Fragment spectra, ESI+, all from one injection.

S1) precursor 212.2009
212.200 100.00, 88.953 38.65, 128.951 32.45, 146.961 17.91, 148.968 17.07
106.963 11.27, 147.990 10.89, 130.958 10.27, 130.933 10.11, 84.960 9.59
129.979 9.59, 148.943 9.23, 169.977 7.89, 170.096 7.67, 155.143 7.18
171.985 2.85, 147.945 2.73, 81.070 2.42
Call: Ion formula probably C13H26NO+. This spectrum alone may not be enough to confirm it. Some main peaks are unassigned, so the spectrum may be mixed. Elutes at 4.7 min.

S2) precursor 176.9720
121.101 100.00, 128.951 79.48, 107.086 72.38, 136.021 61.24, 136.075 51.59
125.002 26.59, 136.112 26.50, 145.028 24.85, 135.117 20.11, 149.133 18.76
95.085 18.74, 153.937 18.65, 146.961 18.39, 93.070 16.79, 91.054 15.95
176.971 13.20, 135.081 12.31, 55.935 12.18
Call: Likely inorganic or metal-containing ion. This scan alone may not settle the call. Confidence 0.78. Elutes at 4.5 min.

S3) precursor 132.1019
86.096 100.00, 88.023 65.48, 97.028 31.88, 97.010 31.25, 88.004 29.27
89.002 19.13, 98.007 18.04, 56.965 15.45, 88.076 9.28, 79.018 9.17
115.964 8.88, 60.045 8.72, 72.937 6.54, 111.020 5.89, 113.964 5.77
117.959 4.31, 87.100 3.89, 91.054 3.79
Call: Main product ions: 88.076 C4H10NO+, 86.096 C5H12N+. C6H14NO2+; most likely C6H13NO2 as [M+H]+. No structure assigned. Some main peaks are unassigned, so the spectrum may be mixed. Elutes at 4.5 min.

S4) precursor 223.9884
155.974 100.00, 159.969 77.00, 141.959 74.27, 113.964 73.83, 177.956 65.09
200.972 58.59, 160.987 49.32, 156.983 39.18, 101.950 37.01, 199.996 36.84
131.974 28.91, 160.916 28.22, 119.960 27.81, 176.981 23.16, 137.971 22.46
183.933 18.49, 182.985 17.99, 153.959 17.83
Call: Likely inorganic or metal-containing ion. Confidence 0.80. Elutes at 4.6 min.

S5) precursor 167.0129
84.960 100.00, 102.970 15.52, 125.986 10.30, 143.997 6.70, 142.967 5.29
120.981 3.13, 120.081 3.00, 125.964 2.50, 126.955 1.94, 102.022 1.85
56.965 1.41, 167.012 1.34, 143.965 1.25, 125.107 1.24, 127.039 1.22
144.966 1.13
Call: Likely inorganic or metal-containing ion. Confidence 0.80. Elutes at 4.4 min.

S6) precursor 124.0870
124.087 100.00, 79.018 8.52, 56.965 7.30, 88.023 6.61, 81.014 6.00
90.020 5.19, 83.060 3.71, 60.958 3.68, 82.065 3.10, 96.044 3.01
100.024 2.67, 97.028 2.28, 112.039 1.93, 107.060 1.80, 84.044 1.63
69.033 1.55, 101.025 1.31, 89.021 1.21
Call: Mass differences fit NH3 to 107.060. By mass alone: 107.060 C6H7N2+, 83.060 C4H7N2+, 82.065 C5H8N+. Elutes at 4.5 min.

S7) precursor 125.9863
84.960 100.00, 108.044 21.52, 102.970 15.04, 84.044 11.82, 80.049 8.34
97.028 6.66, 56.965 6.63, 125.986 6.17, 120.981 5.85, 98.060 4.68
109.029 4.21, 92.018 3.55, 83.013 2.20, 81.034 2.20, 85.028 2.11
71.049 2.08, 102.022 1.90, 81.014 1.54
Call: Reads as calcium adduct ion (CaC3H4NO2+). Confidence 0.65. Elutes at 4.7 min.

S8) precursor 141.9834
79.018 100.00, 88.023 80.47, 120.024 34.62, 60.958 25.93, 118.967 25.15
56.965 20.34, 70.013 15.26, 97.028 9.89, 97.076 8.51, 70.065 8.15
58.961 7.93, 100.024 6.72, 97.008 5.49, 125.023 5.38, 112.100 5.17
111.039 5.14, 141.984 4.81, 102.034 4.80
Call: By mass alone: 79.018 C5H3O+. Elutes at 4.6 min.

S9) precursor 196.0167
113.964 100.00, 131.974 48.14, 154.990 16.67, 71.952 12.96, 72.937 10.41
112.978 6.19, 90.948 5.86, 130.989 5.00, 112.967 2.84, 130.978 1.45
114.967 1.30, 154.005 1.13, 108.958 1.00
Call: Likely inorganic or metal-containing ion. Confidence 0.80. Elutes at 4.8 min.

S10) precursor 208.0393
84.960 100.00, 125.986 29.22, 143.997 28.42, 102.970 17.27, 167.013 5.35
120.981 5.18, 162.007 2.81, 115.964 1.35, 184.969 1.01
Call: Reads as calcium adduct ion (CaC7H10N3O2+). Confidence 0.80. Elutes at 4.8 min.

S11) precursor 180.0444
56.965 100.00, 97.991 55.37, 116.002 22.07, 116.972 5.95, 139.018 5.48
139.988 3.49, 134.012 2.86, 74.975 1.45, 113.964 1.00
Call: Reads as calcium adduct ion (CaC6H10N3O+). Confidence 0.94. Elutes at 4.4 min.

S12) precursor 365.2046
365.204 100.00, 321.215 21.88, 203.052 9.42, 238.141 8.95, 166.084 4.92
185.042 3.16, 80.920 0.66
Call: Ion formula probably C17H30N2NaO5+. Confidence 0.63. Elutes at 4.8 min.

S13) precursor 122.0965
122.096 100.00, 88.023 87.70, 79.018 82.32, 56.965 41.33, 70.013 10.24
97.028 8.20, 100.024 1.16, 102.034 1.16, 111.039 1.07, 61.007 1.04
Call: Ion formula probably C8H12N+. May be an in-source fragment. Some main peaks are unassigned, so the spectrum may be mixed. Elutes at 4.7 min.

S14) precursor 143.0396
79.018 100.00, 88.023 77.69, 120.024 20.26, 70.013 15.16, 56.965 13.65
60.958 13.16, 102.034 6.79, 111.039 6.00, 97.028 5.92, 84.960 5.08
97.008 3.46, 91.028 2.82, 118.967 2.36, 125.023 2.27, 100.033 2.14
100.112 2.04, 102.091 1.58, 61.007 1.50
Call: Unassigned. Elutes at 4.5 min.

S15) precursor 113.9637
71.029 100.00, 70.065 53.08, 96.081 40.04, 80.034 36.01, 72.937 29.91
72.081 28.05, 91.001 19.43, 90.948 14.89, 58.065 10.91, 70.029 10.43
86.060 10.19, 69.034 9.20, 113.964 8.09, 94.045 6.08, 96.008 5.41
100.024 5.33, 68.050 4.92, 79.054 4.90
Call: Unknown. Elutes at 4.5 min.

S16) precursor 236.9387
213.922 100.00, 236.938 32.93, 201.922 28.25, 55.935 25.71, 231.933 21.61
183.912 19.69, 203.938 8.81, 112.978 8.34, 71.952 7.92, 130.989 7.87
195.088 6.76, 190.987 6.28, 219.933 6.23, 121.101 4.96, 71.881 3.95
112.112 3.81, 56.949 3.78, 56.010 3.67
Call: Likely inorganic or metal-containing ion. Confidence 0.80. Elutes at 4.4 min.

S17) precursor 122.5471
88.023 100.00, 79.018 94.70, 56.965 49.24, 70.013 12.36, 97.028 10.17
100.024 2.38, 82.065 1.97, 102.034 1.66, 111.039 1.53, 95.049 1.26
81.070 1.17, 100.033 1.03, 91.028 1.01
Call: No confident match or formula. Elutes at 4.6 min.

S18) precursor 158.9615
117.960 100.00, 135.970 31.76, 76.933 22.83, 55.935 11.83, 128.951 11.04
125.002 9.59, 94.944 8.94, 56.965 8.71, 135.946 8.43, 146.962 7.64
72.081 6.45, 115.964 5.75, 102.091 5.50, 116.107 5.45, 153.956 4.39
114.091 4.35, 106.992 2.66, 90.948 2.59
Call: Likely inorganic or metal-containing ion. Confidence 0.80. Elutes at 4.4 min.

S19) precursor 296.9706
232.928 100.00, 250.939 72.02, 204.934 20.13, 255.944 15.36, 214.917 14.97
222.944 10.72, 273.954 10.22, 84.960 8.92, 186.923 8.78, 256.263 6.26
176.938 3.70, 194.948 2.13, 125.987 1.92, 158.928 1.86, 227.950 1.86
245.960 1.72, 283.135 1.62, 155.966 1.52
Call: Likely inorganic or metal-containing ion. Confidence 0.80. Elutes at 4.3 min.

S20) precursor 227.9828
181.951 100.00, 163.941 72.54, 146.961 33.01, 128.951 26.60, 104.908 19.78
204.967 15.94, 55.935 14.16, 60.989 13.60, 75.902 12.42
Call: Likely inorganic or metal-containing ion. Confidence 0.80. Elutes at 4.6 min.

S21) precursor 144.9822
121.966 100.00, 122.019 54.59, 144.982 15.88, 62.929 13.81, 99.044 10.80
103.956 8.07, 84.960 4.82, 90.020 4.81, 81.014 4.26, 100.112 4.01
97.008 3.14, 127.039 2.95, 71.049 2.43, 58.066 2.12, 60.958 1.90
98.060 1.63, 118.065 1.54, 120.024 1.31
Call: Likely inorganic or metal-containing ion. This scan alone may not settle the call. Confidence 0.78. Elutes at 4.6 min.

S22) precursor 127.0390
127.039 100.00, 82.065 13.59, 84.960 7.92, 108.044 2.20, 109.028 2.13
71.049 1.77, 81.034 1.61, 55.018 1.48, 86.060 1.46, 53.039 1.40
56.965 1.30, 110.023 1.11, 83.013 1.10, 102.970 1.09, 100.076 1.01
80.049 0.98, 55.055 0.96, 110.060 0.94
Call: Fragments: 109.028 C6H5O2+, 83.013 C4H3O2+, 81.034 C5H5O+, 71.049 C4H7O+, 55.018 C3H3O+, 53.039 C4H5+. Composition C6H7O3+; not identified further. Elutes at 4.4 min.

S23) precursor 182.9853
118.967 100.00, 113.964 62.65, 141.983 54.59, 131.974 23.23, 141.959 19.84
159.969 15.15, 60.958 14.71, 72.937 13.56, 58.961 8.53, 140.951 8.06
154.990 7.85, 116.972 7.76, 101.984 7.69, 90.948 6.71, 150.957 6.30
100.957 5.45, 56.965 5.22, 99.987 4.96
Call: Likely inorganic or metal-containing ion. Confidence 0.80. Elutes at 4.6 min.

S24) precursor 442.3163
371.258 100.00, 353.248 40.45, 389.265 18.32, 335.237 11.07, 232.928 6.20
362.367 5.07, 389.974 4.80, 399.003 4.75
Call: Assigned ions: 371.258 C24H35O3+, 353.248 C24H33O2+. [M+NH4]+ of C24H40O6; best candidate, uncertain: CC(CCC(=O)O)C1CCC2C3C(O)C(O)C4CC(O)CCC4(C)C3CC(O)C12C. Class: Steroids and steroid derivatives. Confidence 0.67. Elutes at 4.8 min.
Possible structures for C24H40O6 [M+NH4]+ (probability): CC(CCC(=O)O)C1CCC2C3C(O)C(O)C4CC(O)CCC4(C)C3CC(O)C12C (67%); CC(CCC(=O)O)C1CCC2C3C(O)CC4(O)CC(O)CCC4(C)C3CC(O)C12C (4%); 2b-Hydroxycholate, CC(CCC(=O)O)C1CCC2C3C(O)CC4CC(O)C(O)CC4(C)C3CC(O)C12C (3%); other (26%)

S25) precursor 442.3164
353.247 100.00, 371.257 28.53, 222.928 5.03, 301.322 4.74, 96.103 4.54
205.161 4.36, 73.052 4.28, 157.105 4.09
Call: Fragment formulas: 371.257 C24H35O3+, 353.247 C24H33O2+. [M+NH4]+ of C24H40O6; best candidate, uncertain: CC(CCC(=O)O)C1CCC2C3C(O)C(O)C4CC(O)CCC4(C)C3CC(O)C12C. Class: Steroids and steroid derivatives. Confidence 0.64. Elutes at 4.4 min.
Possible structures for C24H40O6 [M+NH4]+ (probability): CC(CCC(=O)O)C1CCC2C3C(O)C(O)C4CC(O)CCC4(C)C3CC(O)C12C (64%); CC(CCC(=O)O)C1CCC2C3C(O)CC4(O)CC(O)CCC4(C)C3CC(O)C12C (4%); 2b-Hydroxycholate, CC(CCC(=O)O)C1CCC2C3C(O)CC4CC(O)C(O)CC4(C)C3CC(O)C12C (3%); other (29%)

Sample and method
Study organism: Mammalia
MS platform: Q Exactive
Method: LC-MS/MS, Q Exactive, DDA
Material: in vitro digested food
Extract: 50% methanol
Title: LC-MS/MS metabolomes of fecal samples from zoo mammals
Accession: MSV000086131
